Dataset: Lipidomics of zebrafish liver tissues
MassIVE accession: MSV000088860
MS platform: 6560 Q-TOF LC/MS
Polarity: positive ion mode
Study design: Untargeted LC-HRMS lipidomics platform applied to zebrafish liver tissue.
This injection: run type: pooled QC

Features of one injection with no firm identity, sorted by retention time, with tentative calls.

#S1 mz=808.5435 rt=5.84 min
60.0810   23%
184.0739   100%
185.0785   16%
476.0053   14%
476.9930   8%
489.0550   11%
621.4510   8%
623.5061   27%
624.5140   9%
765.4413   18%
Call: Small ions: 60.0810 C3H10N+. Formula: undetermined. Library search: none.

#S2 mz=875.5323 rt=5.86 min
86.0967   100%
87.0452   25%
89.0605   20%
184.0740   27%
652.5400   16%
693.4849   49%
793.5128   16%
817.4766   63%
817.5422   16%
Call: Small ions: 89.0605 C4H9O2+, 86.0967 C5H12N+. Commonly read as 89.0605 (polyethylene glycol unit), though other structures fit. Formula: undetermined. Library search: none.

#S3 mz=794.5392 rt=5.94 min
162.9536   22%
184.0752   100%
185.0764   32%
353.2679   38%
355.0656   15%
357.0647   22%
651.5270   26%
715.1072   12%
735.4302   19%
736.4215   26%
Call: Probably PC 36:6;O, C44H76NO9P, as [M+H]+. Confidence 0.79.
Fragment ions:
  184.0752: C12H10NO+
  353.2679: C21H37O4+

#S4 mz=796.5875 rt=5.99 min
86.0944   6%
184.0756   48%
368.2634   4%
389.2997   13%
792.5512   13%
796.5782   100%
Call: Likely formula C45H82NO8P ([M+H]+, ion C45H83NO8P+). Confidence 0.82.
Fragment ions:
  184.0756: C12H10NO+
  796.5782: C45H83NO8P+ (precursor)

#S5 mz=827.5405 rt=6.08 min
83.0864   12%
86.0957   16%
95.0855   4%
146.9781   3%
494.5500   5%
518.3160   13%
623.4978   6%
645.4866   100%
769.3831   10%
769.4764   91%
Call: Small ions: 86.0957 C5H12N+, 83.0864 C6H11+. Commonly read as 86.0957 (leucine or isoleucine immonium), though other structures fit. Formula: undetermined. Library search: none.

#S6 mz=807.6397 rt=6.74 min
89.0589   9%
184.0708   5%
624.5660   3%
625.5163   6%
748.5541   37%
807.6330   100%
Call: The ion is C45H89N2NaO6P+.

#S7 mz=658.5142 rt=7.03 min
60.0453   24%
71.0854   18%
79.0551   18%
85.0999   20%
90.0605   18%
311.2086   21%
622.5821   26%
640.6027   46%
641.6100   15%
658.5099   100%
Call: Small ions: 79.0551 C6H7+, 71.0854 C5H11+, 60.0453 C2H6NO+. Formula: undetermined. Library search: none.

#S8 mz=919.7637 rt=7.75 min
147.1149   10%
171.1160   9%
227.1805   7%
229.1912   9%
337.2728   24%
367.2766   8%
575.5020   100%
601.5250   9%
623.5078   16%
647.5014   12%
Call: Ion formula probably C59H100NO6+.
